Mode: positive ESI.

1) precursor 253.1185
> [162.0552,100] [C9H8NO2+ (loss of C3H9NO2)]
> [208.0607,45] [C10H10NO4+ (loss of C2H7N)]
> [190.0501,28] [C10H8NO3+ (loss of C2H9NO)]
> [163.0585,10]
> [209.0642,5]
> [191.0536,3]
What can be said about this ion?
Ion C12H17N2O4+, likely [M+NH4]+ of C12H13NO4; structure open. Observed at 114 s.

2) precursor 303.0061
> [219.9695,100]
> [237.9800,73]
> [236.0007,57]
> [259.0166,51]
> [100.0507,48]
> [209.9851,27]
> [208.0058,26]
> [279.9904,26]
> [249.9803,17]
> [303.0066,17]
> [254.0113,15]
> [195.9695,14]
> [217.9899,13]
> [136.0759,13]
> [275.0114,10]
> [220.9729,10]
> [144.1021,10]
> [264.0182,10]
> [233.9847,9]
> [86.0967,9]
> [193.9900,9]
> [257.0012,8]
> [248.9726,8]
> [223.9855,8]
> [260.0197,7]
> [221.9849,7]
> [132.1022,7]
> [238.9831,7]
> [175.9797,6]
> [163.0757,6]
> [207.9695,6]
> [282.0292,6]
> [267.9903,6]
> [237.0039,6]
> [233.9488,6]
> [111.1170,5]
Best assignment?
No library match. Formula: undetermined. Mass differences fit CO to 275.0114, CO2 to 259.0166. Small ions: 100.0507 C3H6N3O+, 86.0967 C5H12N+. Observed at 113 s.

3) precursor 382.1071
> [70.0655,100] [C4H8N+]
> [234.1241,72] [C12H16N3O2+ (loss of C4H4O4S)]
> [302.1503,33] [C16H20N3O3+ (loss of SO3)]
> [235.1277,16]
> [86.0351,13]
> [260.1033,12] [C13H14N3O3+ (loss of C3H6O3S)]
> [188.0708,8] [C11H10NO2+ (loss of C5H10N2O4S)]
> [205.0974,7] [C11H13N2O2+ (loss of C5H7NO4S)]
> [84.0810,6] [C5H10N+]
> [303.1540,5]
> [211.0538,4]
> [86.0966,3]
> [71.0689,3]
> [261.1068,3]
> [236.1293,3]
> [130.0865,3]
> [278.1142,3]
> [116.0708,3]
> [60.0561,2]
> [382.1075,2] [precursor]
> [72.0812,2]
Which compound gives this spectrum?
Ion C16H20N3O6S+, likely [M+H]+ of C16H19N3O6S; structure open. Class: Carboxylic acids and derivatives. Observed at 118 s.
Chance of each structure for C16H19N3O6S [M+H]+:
- O=C(O)C(Cc1cn(S(=O)(=O)O)c2ccccc12)NC(=O)C1CCCN1 (in silico): 0.13
- something else: 0.87

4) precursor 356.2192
> [356.2187,100] [precursor]
> [110.0715,47] [C5H8N3+]
> [70.0655,41] [C4H8N+]
> [116.0708,36] [C5H10NO2+]
> [84.0810,27] [C5H10N+]
> [156.0766,20] [C6H10N3O2+]
> [86.0966,19] [C5H12N+]
> [310.2127,18] [C16H28N3O3+ (loss of CH2O2)]
> [253.1369,13]
> [72.0812,11] [C4H10N+]
> [186.0914,10] [C12H12NO+ (loss of C5H18N2O4)]
> [211.0304,10]
> [196.1447,9] [C10H18N3O+ (loss of C7H12O4)]
> [130.0865,9] [C6H12NO2+]
> [162.0553,8] [C9H8NO2+ (loss of C8H22N2O3)]
> [101.0712,8] [C4H9N2O+]
> [285.1852,7]
> [169.0609,7] [C7H9N2O3+ (loss of C10H21NO2)]
> [112.0870,7] [C5H10N3+]
> [229.1546,7] [C11H21N2O3+ (loss of C6H9NO2)]
> [197.1282,7] [C10H17N2O2+ (loss of C7H13NO3)]
> [168.0658,6] [C8H10NO3+ (loss of C9H20N2O2)]
> [150.0552,6] [C8H8NO2+]
> [95.0605,6] [C5H7N2+]
> [84.0446,6] [C4H6NO+]
> [121.0650,6] [C8H9O+]
> [128.0707,6] [C6H10NO2+]
> [311.2162,5]
> [165.0914,5] [C10H13O2+ (loss of C7H17N3O3)]
> [266.2793,5]
> [224.1393,5] [C11H18N3O2+ (loss of C6H12O3)]
> [214.1559,5] [C10H20N3O2+ (loss of C7H10O3)]
> [98.0602,5] [C5H8NO+]
> [282.6969,5]
> [196.1363,5]
> [105.0336,4] [C7H5O+]
Best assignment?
Composition C17H30N3O5+; not identified further. This scan alone may not settle the call. Observed at 118 s.

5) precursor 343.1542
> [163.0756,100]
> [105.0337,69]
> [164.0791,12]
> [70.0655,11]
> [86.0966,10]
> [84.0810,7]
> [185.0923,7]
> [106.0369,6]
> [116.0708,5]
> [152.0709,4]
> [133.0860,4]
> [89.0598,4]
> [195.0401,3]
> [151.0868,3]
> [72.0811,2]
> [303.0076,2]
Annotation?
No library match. Formula: undetermined. Small ions: 116.0708 C5H10NO2+, 86.0966 C5H12N+, 84.0810 C5H10N+, 70.0655 C4H8N+. Observed at 117 s.

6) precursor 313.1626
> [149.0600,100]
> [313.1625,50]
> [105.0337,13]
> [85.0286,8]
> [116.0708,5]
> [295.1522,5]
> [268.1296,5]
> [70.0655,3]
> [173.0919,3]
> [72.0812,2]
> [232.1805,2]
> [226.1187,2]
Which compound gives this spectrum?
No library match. Formula: undetermined. Small ions: 116.0708 C5H10NO2+, 85.0286 C4H5O2+. Observed at 118 s.

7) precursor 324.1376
> [106.0653,100] [C7H8N+]
> [324.1382,75] [precursor]
> [307.1115,62] [C15H19N2O3S+ (loss of NH3)]
> [174.0586,58] [C7H12NO2S+ (loss of C8H10N2O)]
> [175.0868,53] [C10H11N2O+ (loss of C5H11NO2S)]
> [160.0429,48] [C6H10NO2S+ (loss of C9H12N2O)]
> [147.0919,39] [C9H11N2+ (loss of C6H11NO3S)]
> [189.0694,39] [C7H13N2O2S+ (loss of C8H9NO)]
> [128.0530,29] [C6H10NS+ (loss of C9H12N2O3)]
> [209.1287,27] [C11H17N2O2+ (loss of C4H5NOS)]
> [279.1165,26] [C14H19N2O2S+ (loss of CH3NO)]
> [151.0868,26] [C8H11N2O+ (loss of C7H11NO2S)]
> [280.1660,18] [C14H22N3O3+ (loss of CS)]
> [134.0603,16] [C8H8NO+ (loss of C7H14N2O2S)]
> [191.0850,15] [C7H15N2O2S+ (loss of C8H7NO)]
> [130.0688,13] [C6H12NS+ (loss of C9H10N2O3)]
> [144.0810,12] [C10H10N+ (loss of C5H12N2O3S)]
> [261.1060,11] [C14H17N2OS+ (loss of CH5NO2)]
> [87.0265,11] [C4H7S+]
> [91.0544,11] [C7H7+ benzyl/tropylium]
> [116.0707,10] [C5H10NO2+]
> [308.1146,10]
> [69.0451,10] [C3H5N2+]
> [216.0845,10] [C13H14NS+ (loss of C2H8N2O3)]
> [262.0899,9] [C14H16NO2S+ (loss of CH6N2O)]
> [70.0655,8] [C4H8N+]
> [132.0808,8] [C9H10N+ (loss of C6H12N2O3S)]
> [148.0759,8] [C9H10NO+ (loss of C6H12N2O2S)]
> [107.0686,7]
> [100.0395,7] [C4H6NO2+]
> [289.1012,6] [C15H17N2O2S+ (loss of H2O + NH3)]
> [248.9726,6]
> [278.1322,6] [C14H20N3OS+ (loss of CH2O2)]
> [306.1273,6] [C15H20N3O2S+ (loss of H2O)]
> [148.0952,6]
> [114.0375,5] [C5H8NS+]
Best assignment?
[M+H]+ of C15H21N3O3S, probably CC1(C)SC(CNC(=O)C(N)c2ccccc2)NC1C(=O)O. Class: Carboxylic acids and derivatives. Observed at 114 s.
Chance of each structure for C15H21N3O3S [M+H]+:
- CC1(C)SC(CNC(=O)C(N)c2ccccc2)NC1C(=O)O: 0.70
- something else: 0.30

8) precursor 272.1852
> [272.1859,100] [precursor]
> [81.0701,43] [C6H9+ (loss of C8H17NO4)]
> [99.0806,42] [C6H11O+ (loss of C8H15NO3)]
> [248.9010,20]
> [86.0967,19] [C5H12N+ (loss of C9H14O4)]
> [192.9107,18]
> [84.9599,17]
> [256.1080,14]
> [174.9002,13]
> [70.0655,12] [C4H8N+]
> [215.0813,11]
> [239.0821,10]
> [151.0756,9]
> [135.0807,9] [C9H11O+ (loss of C5H15NO3)]
> [220.9061,9]
> [254.1761,9] [C14H24NO3+ (loss of H2O)]
> [116.0708,9] [C5H10NO2+ (loss of C9H16O2)]
> [119.0857,8] [C9H11+ (loss of C5H15NO4)]
> [237.1490,8] [C14H21O3+ (loss of H2O + NH3)]
> [69.0704,8] [C5H9+]
> [192.1385,7] [C12H18NO+ (loss of C2H8O3)]
> [230.8905,7]
> [95.0856,7] [C7H11+ (loss of C7H15NO4)]
> [231.0459,7]
> [121.0648,7] [C8H9O+ (loss of C6H17NO3)]
> [71.0495,7] [C4H7O+]
> [149.0602,6] [C9H9O2+ (loss of C5H17NO2)]
> [86.0602,6] [C4H8NO+ (loss of C10H18O3)]
> [84.0810,6] [C5H10N+ (loss of C9H16O4)]
> [133.0648,6] [C9H9O+ (loss of C5H17NO3)]
> [109.1012,6] [C8H13+ (loss of C6H13NO4)]
> [85.0650,6] [C5H9O+ (loss of C9H17NO3)]
> [97.0648,6] [C6H9O+ (loss of C8H17NO3)]
> [72.0812,6] [C4H10N+]
> [173.1325,6] [C13H17+ (loss of CH9NO4)]
> [219.1387,6] [C14H19O2+ (loss of 2 H2O + NH3)]
Best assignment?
Ion formula probably C14H26NO4+. This scan alone may not settle the call. Observed at 118 s.
Chance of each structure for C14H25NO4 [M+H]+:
- CC1(C)CC(OC(=O)CCCC(=O)O)CC(C)(C)N1: 0.21
- COC(=O)CCC(=O)OC1CC(C)(C)NC(C)(C)C1: 0.14
- CC(CC(=O)OC1CC(C)(C)NC(C)(C)C1)C(=O)O: 0.03
- something else: 0.62

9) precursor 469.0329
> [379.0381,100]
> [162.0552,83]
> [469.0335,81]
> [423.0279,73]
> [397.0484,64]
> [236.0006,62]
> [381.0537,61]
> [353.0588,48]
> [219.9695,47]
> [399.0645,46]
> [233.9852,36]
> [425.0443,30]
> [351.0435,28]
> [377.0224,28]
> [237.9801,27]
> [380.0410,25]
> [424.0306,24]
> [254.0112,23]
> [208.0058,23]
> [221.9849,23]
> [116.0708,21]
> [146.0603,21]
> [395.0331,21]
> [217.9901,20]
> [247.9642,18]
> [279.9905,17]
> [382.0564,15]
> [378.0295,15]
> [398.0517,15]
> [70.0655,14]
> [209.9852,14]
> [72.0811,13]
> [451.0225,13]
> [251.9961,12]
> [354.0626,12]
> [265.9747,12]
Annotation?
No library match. Formula: undetermined. Mass differences fit H2O to 451.0225, CO2 to 425.0443, CH2O2 to 423.0279, C2H2O3 to 395.0331. Small ions: 116.0708 C5H10NO2+, 72.0811 C4H10N+, 70.0655 C4H8N+. Observed at 114 s.

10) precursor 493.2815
> [493.2816,100] [precursor]
> [112.1122,89] [C7H14N+]
> [155.1181,60] [C8H15N2O+]
> [129.1388,55] [C7H17N2+]
> [198.1604,32] [C10H20N3O+]
> [84.0810,32] [C5H10N+]
> [98.0966,31] [C6H12N+]
> [212.1760,27] [C11H22N3O+]
> [251.0703,25] [C16H11O3+]
> [240.1711,17] [C12H22N3O2+]
> [265.0865,17] [C17H13O3+]
> [229.2025,16] [C11H25N4O+]
> [100.0760,16] [C5H10NO+]
> [464.2558,13] [C27H34N3O4+ (loss of CH3N)]
> [113.0710,11] [C5H9N2O+]
> [348.1236,9] [C21H18NO4+ (loss of C7H19N3)]
> [237.0911,8] [C16H13O2+]
> [70.0655,8] [C4H8N+]
> [251.1074,7] [C17H15O2+]
> [58.0656,7] [C3H8N+]
> [184.1448,7] [C9H18N3O+]
> [348.1600,7] [C22H22NO3+ (loss of C6H15N3O)]
> [230.0426,6]
> [156.1215,6]
> [322.1442,6] [C20H20NO3+ (loss of C8H17N3O)]
> [419.1970,6] [C25H27N2O4+ (loss of C3H10N2)]
> [247.0755,6] [C17H11O2+]
> [113.1157,6]
> [72.0811,5] [C4H10N+]
> [225.0916,5] [C15H13O2+]
> [171.1496,5] [C9H19N2O+]
> [91.8932,5]
> [252.0738,5]
> [287.1837,5]
> [219.0810,5] [C16H11O+]
> [130.1424,4]
Identity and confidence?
Tentatively O=C1C2c3cc(ccc3OC2c2ccc(O)cc2)C2CC(O)=NCCCN1CCCCNCCCN2 or a related isomer (C28H36N4O4, [M+H]+). Class: 2-arylbenzofuran flavonoids. Observed at 111 s.
Chance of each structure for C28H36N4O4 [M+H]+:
- O=C1C2c3cc(ccc3OC2c2ccc(O)cc2)C2CC(O)=NCCCN1CCCCNCCCN2: 0.42
- O=C1CC2NCCCNCCCCN(CCCN1)C(=O)C1c3c(cccc32)OC1c1ccc(O)cc1: 0.13
- O=C1CC2NCCCNCCCCN(CCCN1)C(=O)C=Cc1ccc(O)c(c1)Oc1ccc2cc1: 0.06
- something else: 0.39

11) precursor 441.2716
> [441.2713,100] [precursor]
> [128.1071,38] [C7H14NO+]
> [86.0966,30] [C5H12N+]
> [269.1500,13] [C13H21N2O4+ (loss of C8H16N2O2)]
> [60.0813,12] [C3H10N+]
> [70.0655,5] [C4H8N+]
> [72.0811,4] [C4H10N+]
> [84.0809,3] [C5H10N+]
> [136.0759,2] [C8H10NO+]
> [129.1105,2]
> [116.0708,2] [C5H10NO2+]
> [258.1818,2] [C12H24N3O3+ (loss of C9H13NO3)]
> [87.1000,2]
> [286.1768,2] [C13H24N3O4+ (loss of C8H13NO2)]
> [206.1175,2] [C12H16NO2+]
> [147.0444,2] [C9H7O2+]
> [156.1022,1]
> [85.0649,1]
> [69.0703,1]
> [423.2596,1]
> [213.1247,1]
> [129.1027,1]
> [227.1225,1]
> [69.9160,1]
> [315.7018,1]
> [103.9124,1]
> [58.9253,1]
Best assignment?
Ion formula probably C21H37N4O6+. This ion alone may not settle the call. Observed at 109 s.

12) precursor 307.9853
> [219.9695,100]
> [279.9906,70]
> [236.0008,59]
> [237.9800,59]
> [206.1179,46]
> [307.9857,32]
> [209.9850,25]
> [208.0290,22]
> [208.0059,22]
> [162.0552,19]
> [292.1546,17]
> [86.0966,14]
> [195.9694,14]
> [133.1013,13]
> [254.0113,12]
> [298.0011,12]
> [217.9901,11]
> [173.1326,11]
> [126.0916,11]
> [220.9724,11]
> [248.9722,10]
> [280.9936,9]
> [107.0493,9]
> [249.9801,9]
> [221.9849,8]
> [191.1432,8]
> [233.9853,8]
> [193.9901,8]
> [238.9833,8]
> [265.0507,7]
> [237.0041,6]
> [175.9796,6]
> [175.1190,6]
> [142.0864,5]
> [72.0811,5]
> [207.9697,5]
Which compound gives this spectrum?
Likely metal adduct ion. Observed at 112 s.

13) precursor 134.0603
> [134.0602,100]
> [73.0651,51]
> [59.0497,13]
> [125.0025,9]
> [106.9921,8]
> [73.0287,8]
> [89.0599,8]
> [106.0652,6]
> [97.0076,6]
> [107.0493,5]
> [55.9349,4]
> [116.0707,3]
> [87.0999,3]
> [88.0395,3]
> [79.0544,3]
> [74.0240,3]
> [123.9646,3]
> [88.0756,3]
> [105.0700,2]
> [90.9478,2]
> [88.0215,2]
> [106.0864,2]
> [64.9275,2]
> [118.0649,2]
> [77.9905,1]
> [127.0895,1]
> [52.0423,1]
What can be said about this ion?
Composition C8H8NO+; not identified further. This scan alone may not settle the call. Observed at 116 s.

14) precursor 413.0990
> [162.0552,100] [C9H8NO2+]
> [321.0873,86] [C18H13N2O4+ (loss of C2H4O4)]
> [208.0607,47] [C10H10NO4+]
> [367.0930,42] [C19H15N2O6+ (loss of CH2O2)]
> [190.0500,21] [C10H8NO3+]
> [322.0905,19]
> [349.0824,17] [C19H13N2O5+ (loss of CH2O2 + H2O)]
> [368.0966,11]
> [160.0396,9] [C9H6NO2+]
> [72.0811,7]
> [116.0708,7]
> [161.0474,7]
> [303.0763,5] [C18H11N2O3+ (loss of C2H6O5)]
> [70.0655,5] [C4H8N+]
> [395.0888,4] [C20H15N2O7+ (loss of H2O)]
> [219.0796,4]
> [350.0855,4]
> [163.0586,3]
> [84.0810,3]
> [86.0967,3]
> [89.1075,3]
> [153.0548,2]
> [215.1396,2]
Annotation?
Ion formula probably C20H17N2O8+. Observed at 115 s.

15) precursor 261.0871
> [188.0707,100] [C11H10NO2+ (loss of C2H3NO2)]
> [170.0602,47] [C11H8NO+ (loss of C2H5NO3)]
> [145.0762,30] [C9H9N2+ (loss of C4H4O4)]
> [104.0529,19]
> [120.0809,14] [C8H10N+ (loss of C5H3NO4)]
> [116.0707,13]
> [189.0741,11]
> [74.0240,8] [C2H4NO2+ (loss of C11H9NO2)]
> [56.0501,7] [C3H6N+]
> [171.0631,7]
> [131.0164,6]
> [86.0966,6]
> [142.0653,5] [C10H8N+ (loss of C3H5NO4)]
> [152.0707,4] [C8H10NO2+ (loss of C5H3NO2)]
> [70.0655,3]
> [130.0654,3]
> [205.0975,3]
> [132.1020,3]
> [144.0809,3]
> [132.0811,3]
> [216.0692,3]
> [216.1138,2]
> [146.0796,2]
> [118.0654,2]
> [215.1393,2]
> [123.0805,2]
Which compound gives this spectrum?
Ion formula probably C13H13N2O4+. Observed at 110 s.
Chance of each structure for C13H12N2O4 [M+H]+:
- O=C(O)C1Cc2c([nH]c3ccccc23)C(C(=O)O)N1: 0.19
- O=CC(=O)NC(Cc1c[nH]c2ccccc12)C(=O)O (in silico): 0.05
- something else: 0.76

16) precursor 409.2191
> [74.0604,100] [C3H8NO+]
> [250.1289,79] [C10H20NO6+ (loss of C7H13NO3)]
> [328.2126,65]
> [409.2202,49] [precursor]
> [233.1499,43] [C10H21N2O4+ (loss of C7H12O5)]
> [117.0548,40] [C5H9O3+]
> [121.1014,34]
> [70.0655,33] [C4H8N+]
> [146.0814,31] [C6H12NO3+]
> [86.0966,24] [C5H12N+]
> [99.0441,20] [C5H7O2+]
> [85.0286,20] [C4H5O2+]
> [213.1236,19] [C10H17N2O3+ (loss of C7H16O6)]
> [276.0904,17]
> [116.0708,17] [C5H10NO2+]
> [132.1021,15] [C6H14NO2+]
> [136.0759,15] [C8H10NO+]
> [84.0810,14] [C5H10N+]
> [167.1067,14] [C10H15O2+]
> [215.1397,14] [C10H19N2O3+ (loss of C7H14O6)]
> [111.0440,12] [C6H7O2+]
> [126.0551,12] [C6H8NO2+]
> [149.0966,11] [C10H13O+]
> [232.1178,11] [C10H18NO5+ (loss of C7H15NO4)]
> [251.1316,10]
> [144.0657,10] [C6H10NO3+]
> [60.0814,10] [C3H10N+]
> [187.1447,10] [C9H19N2O2+]
> [69.0339,10] [C4H5O+]
> [200.0923,9] [C9H14NO4+]
> [84.0446,9] [C4H6NO+]
> [313.2514,9]
> [322.2157,9]
> [98.0601,8] [C5H8NO+]
> [72.0812,8] [C4H10N+]
> [263.1405,8]
Which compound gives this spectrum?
Ion formula probably C17H33N2O9+. Observed at 111 s.

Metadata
Source: Mus musculus
Mass spectrometer: Q Exactive
Method: C18 positive mode DDA Q Exactive
Material: feces
Study: Maternal Infant Mouse Antibiotics
MassIVE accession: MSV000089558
